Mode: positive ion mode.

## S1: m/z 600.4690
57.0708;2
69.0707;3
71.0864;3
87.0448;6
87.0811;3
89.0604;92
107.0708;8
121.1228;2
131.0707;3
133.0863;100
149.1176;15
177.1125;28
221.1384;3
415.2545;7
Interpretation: Likely Polidocanol, CCCCCCCCCCCCOCCOCCOCCOCCOCCOCCOCCOCCOCCO or a close isomer (C30H62O10, [M+NH4]+). Class: Organooxygen compounds. Retention 2.1 min. Energy setting: 27.5.
Possible structures for C30H62O10 [M+NH4]+ (probability): Polidocanol, CCCCCCCCCCCCOCCOCCOCCOCCOCCOCCOCCOCCOCCO (0.85); none of these (0.15)

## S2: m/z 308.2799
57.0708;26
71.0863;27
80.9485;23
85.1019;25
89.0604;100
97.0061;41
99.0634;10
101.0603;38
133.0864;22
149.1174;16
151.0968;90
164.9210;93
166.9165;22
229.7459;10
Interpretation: Ion C16H38NO4+, likely [M+NH4]+ of C16H34O4; structure open. Class: Organooxygen compounds. Retention 2.1 min. Energy setting: 27.5.
Possible structures for C16H34O4 [M+NH4]+ (probability): 2-[2-(2-decoxyethoxy)ethoxy]ethanol, CCCCCCCCCCOCCOCCOCCO (0.22); 2-[2-(2-decan-2-yloxyethoxy)ethoxy]ethanol, CCCCCCCCC(C)OCCOCCOCCO (0.16); 2-[2-[2-(3-methylnonoxy)ethoxy]ethoxy]ethanol, CCCCCCC(C)CCOCCOCCOCCO (0.03); 2-[2-(2-decan-3-yloxyethoxy)ethoxy]ethanol, CCCCCCCC(CC)OCCOCCOCCO (0.03); none of these (0.56)

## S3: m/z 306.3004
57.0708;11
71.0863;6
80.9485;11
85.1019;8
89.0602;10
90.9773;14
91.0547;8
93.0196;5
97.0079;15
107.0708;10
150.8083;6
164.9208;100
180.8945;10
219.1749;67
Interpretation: Ion C17H40NO3+, likely [M+NH4]+ of C17H36O3; structure open. Some main peaks are unassigned, so the spectrum may be mixed. Retention 2.2 min. Energy setting: 27.5.

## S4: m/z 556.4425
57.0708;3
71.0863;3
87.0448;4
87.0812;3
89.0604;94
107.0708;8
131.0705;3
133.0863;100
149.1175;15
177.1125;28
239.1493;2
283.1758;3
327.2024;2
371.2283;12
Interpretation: Likely Octaethylene glycol monododecyl ether, CCCCCCCCCCCCOCCOCCOCCOCCOCCOCCOCCOCCO or a close isomer (C28H58O9, [M+NH4]+). Class: Organooxygen compounds. Retention 2.2 min. Energy setting: 27.5.
Possible structures for C28H58O9 [M+NH4]+ (probability): Octaethylene glycol monododecyl ether, CCCCCCCCCCCCOCCOCCOCCOCCOCCOCCOCCOCCO (0.70); none of these (0.30)

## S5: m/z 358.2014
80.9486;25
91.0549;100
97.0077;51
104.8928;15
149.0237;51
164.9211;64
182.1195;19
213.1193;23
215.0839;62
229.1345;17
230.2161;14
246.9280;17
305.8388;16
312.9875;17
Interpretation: Best ion formula, uncertain: C21H28NO4+. Some main peaks are unassigned, so the spectrum may be mixed. Retention 2.2 min. Energy setting: 27.5.

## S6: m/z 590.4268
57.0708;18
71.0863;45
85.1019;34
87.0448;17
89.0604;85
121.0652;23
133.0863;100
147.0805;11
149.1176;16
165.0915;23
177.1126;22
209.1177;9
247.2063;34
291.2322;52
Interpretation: [M+NH4]+ of C31H56O9; a weak lead is CCCCCCCCCc1ccc(OCCOCCOCCOCCOCCOCCOCCOCCO)cc1 or something close to it. Class: Phenol ethers. Retention 2.3 min. Energy setting: 27.5.
Possible structures for C31H56O9 [M+NH4]+ (probability): CCCCCCCCCc1ccc(OCCOCCOCCOCCOCCOCCOCCOCCO)cc1 (0.42); CCCCCCC(C)(C)c1ccc(OCCOCCOCCOCCOCCOCCOCCOCCO)cc1 (0.07); CCC(C)CCC(CC)c1ccc(OCCOCCOCCOCCOCCOCCOCCOCCO)cc1 (0.03); none of these (0.48)

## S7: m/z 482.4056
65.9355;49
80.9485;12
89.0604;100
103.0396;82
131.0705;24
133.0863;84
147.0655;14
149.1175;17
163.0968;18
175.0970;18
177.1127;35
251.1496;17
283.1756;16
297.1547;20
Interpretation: Best ion formula, uncertain: C25H56NO7+. The spectrum may be mixed. Retention 2.1 min. Energy setting: 27.5.
Possible structures for C25H52O7 [M+NH4]+ (probability): CCCCCCCCCCCCCOCCOCCOCCOCCOCCOCCO (0.26); CCCCCCCCCCCC(C)OCCOCCOCCOCCOCCOCCO (in silico) (0.03); none of these (0.71)

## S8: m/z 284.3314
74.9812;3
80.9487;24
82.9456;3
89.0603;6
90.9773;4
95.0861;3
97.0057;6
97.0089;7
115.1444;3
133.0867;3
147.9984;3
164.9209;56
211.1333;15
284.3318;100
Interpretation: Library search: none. No formula scored well. The spectrum may be mixed. Retention 2.1 min. Energy setting: 27.5.

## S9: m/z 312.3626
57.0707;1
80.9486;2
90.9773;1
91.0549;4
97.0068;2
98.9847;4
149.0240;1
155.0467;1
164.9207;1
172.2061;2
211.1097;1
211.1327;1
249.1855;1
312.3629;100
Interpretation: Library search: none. No formula scored well. Small ions: 172.2061 C11H26N+, 91.0549 C7H7+, 57.0707 C4H9+. Retention 2.2 min. Energy setting: 27.5.

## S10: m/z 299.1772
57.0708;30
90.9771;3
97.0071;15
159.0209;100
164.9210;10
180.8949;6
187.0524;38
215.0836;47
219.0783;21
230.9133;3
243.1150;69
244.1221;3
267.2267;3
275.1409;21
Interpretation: Ion C16H28O3P+, likely [M+H]+ of C16H27O3P; structure open. Class: Benzene and substituted derivatives. Retention 2.1 min. Energy setting: 27.5.
Possible structures for C16H27O3P [M+H]+ (probability): (2,4-ditert-butylphenyl) ethyl hydrogen phosphite, CCOP(O)Oc1ccc(C(C)(C)C)cc1C(C)(C)C (0.18); none of these (0.82)

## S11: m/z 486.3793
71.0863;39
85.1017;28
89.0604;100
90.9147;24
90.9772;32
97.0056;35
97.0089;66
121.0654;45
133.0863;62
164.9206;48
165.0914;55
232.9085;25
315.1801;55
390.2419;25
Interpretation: Ion C27H52NO6+, likely [M+NH4]+ of C27H48O6; structure open. Some main peaks are unassigned, so the spectrum may be mixed. Retention 2.3 min. Energy setting: 27.5.

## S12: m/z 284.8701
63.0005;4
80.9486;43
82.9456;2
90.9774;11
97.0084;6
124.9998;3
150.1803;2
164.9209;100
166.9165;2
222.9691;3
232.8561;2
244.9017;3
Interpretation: Reads as inorganic or metal-containing ion. The spectrum may be mixed. Retention 2.1 min. Energy setting: 27.5.

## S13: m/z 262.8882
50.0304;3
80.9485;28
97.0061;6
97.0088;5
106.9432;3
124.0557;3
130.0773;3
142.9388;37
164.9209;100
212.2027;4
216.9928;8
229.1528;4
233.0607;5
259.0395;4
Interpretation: Reads as inorganic or metal-containing ion. The spectrum may be mixed. Retention 2.1 min. Energy setting: 27.5.

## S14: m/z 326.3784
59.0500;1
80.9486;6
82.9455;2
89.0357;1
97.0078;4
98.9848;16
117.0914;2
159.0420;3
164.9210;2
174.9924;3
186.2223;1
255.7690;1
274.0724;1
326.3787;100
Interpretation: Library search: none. No formula scored well. Small ions: 117.0914 C6H13O2+, 59.0500 C3H7O+. Retention 2.1 min. Energy setting: 27.5.

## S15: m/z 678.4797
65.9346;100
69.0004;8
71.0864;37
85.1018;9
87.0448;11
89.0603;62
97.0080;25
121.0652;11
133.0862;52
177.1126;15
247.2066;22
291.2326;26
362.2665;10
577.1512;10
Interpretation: Ion C35H68NO11+, likely [M+NH4]+ of C35H64O11; structure open. Class: Phenol ethers. Retention 2.1 min. Energy setting: 27.5.
Possible structures for C35H64O11 [M+NH4]+ (probability): CCCCCCCCCc1ccc(OCCOCCOCCOCCOCCOCCOCCOCCOCCOCCO)cc1 (0.49); CCCCCCCCCc1ccccc1OCCOCCOCCOCCOCCOCCOCCOCCOCCOCCO (0.08); CC(C)CCCCCCc1ccc(OCCOCCOCCOCCOCCOCCOCCOCCOCCOCCO)cc1 (0.07); none of these (0.36)

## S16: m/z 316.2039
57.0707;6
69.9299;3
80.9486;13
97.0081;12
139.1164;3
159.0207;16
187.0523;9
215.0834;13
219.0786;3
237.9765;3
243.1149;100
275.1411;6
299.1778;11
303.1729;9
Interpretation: Best ion formula, uncertain: C16H31NO3P+. This ion alone may not settle the call. Retention 2.2 min. Energy setting: 27.5.

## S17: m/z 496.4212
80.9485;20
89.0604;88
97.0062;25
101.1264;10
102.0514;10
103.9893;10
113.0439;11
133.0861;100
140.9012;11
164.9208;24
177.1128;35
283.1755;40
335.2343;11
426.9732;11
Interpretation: Ion C26H58NO7+, likely [M+NH4]+ of C26H54O7; structure open. Retention 2.2 min. Energy setting: 27.5.
Possible structures for C26H54O7 [M+NH4]+ (probability): 3,6,9,12,15,18-Hexaoxadotriacontan-1-ol, CCCCCCCCCCCCCCOCCOCCOCCOCCOCCOCCO (0.30); CCCCCCCCCCCCC(C)OCCOCCOCCOCCOCCOCCO (in silico) (0.05); none of these (0.65)

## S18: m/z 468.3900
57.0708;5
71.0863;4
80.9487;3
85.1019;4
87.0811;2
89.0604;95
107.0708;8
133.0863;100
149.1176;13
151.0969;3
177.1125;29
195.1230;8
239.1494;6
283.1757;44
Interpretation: Ion C24H54NO7+, likely [M+NH4]+ of C24H50O7; structure open. Class: Organooxygen compounds. Retention 2.2 min. Energy setting: 27.5.
Possible structures for C24H50O7 [M+NH4]+ (probability): Hexaethylene glycol monododecyl ether, CCCCCCCCCCCCOCCOCCOCCOCCOCCOCCO (0.19); none of these (0.81)

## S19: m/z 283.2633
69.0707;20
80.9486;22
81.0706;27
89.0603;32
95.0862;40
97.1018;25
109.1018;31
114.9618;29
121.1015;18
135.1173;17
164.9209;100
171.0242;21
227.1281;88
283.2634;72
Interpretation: Ion C18H35O2+, likely [M+H]+ of C18H34O2; structure open. Retention 2.2 min. Energy setting: 27.5.

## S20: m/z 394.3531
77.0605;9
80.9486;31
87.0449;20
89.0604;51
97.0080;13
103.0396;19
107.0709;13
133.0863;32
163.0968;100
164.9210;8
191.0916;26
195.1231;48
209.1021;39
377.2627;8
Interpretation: Best ion formula, uncertain: C21H48NO5+. The spectrum may be mixed. Retention 2.2 min. Energy setting: 27.5.
Possible structures for C21H44O5 [M+NH4]+ (probability): 2-[2-[2-(2-tridecoxyethoxy)ethoxy]ethoxy]ethanol, CCCCCCCCCCCCCOCCOCCOCCOCCO (0.18); none of these (0.82)

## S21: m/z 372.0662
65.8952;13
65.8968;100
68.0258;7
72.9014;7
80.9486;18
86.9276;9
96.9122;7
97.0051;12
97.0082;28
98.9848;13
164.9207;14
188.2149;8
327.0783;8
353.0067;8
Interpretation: Reads as inorganic or metal-containing ion. The spectrum may be mixed. Retention 2.3 min. Energy setting: 27.5.

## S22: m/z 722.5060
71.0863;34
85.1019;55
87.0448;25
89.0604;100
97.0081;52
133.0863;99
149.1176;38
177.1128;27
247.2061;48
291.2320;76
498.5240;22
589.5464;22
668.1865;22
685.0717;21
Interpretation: [M+NH4]+ of C37H68O12; best candidate, uncertain: CCCCCCCCCc1ccc(OCCOCCOCCOCCOCCOCCOCCOCCOCCOCCOCCO)cc1. Retention 2.1 min. Energy setting: 27.5.
Possible structures for C37H68O12 [M+NH4]+ (probability): CCCCCCCCCc1ccc(OCCOCCOCCOCCOCCOCCOCCOCCOCCOCCOCCO)cc1 (0.59); none of these (0.41)

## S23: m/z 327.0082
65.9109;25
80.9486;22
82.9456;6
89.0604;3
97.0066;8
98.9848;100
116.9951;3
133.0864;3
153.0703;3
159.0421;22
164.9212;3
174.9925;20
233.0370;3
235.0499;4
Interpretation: Best ion formula, uncertain: C9H19Cl3O4P+. The spectrum may be mixed. Retention 2.3 min. Energy setting: 27.5.

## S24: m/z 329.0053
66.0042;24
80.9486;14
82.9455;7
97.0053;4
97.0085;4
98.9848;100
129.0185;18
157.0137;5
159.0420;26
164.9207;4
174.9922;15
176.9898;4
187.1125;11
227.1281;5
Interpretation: Best ion formula, uncertain: C9H19Cl3O4P+. The selected precursor is its M+2 isotope peak. Retention 2.3 min. Energy setting: 27.5.

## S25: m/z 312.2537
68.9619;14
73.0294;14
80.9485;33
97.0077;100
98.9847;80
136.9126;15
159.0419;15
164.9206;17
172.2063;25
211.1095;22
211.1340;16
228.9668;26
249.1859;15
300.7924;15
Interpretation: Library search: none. No formula scored well. Small ions: 172.2063 C11H26N+, 73.0294 C3H5O2+. The spectrum may be mixed. Retention 2.1 min. Energy setting: 27.5.

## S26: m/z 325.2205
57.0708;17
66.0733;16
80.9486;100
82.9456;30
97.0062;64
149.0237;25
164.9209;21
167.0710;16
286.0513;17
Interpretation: Composition C18H30NO4+; not identified further. The selected precursor is its M+1 isotope peak. Retention 2.2 min. Energy setting: 27.5.

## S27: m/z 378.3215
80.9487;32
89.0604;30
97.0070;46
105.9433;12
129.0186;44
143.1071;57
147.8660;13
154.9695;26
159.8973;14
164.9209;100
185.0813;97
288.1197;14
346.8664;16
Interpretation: Composition C20H44NO5+; not identified further. Some main peaks are unassigned, so the spectrum may be mixed. The spectrum may be mixed. Retention 2.2 min. Energy setting: 27.5.

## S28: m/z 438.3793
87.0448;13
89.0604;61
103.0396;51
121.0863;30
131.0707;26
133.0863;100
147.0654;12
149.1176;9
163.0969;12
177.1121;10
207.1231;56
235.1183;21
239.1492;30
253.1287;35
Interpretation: Ion C23H52NO6+, likely [M+NH4]+ of C23H48O6; structure open. Class: Organooxygen compounds. A better scan would help confirm this. The spectrum may be mixed. Retention 2.2 min. Energy setting: 27.5.
Possible structures for C23H48O6 [M+NH4]+ (probability): 2-[2-[2-[2-(2-tridecoxyethoxy)ethoxy]ethoxy]ethoxy]ethanol, CCCCCCCCCCCCCOCCOCCOCCOCCOCCO (0.25); CCCCCCCCCCCC(C)OCCOCCOCCOCCOCCO (in silico) (0.04); none of these (0.71)

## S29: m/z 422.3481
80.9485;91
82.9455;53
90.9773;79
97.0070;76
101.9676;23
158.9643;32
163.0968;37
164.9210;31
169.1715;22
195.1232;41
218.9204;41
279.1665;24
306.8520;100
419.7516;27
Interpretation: Best ion formula, uncertain: C22H48NO6+. This ion alone may not settle the call. Some main peaks are unassigned, so the spectrum may be mixed. Retention 2.2 min. Energy setting: 27.5.

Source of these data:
Sample origin: Homo sapiens
MS platform: Thermo Q Exactive Orbitrap
Preparation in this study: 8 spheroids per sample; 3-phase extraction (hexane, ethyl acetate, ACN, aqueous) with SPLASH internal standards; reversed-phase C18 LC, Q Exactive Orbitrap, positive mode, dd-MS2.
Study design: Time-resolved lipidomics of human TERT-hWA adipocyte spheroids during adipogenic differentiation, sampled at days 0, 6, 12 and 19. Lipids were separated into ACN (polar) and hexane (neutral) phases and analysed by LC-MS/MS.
Extract: hexane phase
Method: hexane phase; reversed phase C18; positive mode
Treatment: adipogenic differentiation cocktail
Strain: TERT-hWA
Time: day 12
Material: Adipocyte spheroids
Study: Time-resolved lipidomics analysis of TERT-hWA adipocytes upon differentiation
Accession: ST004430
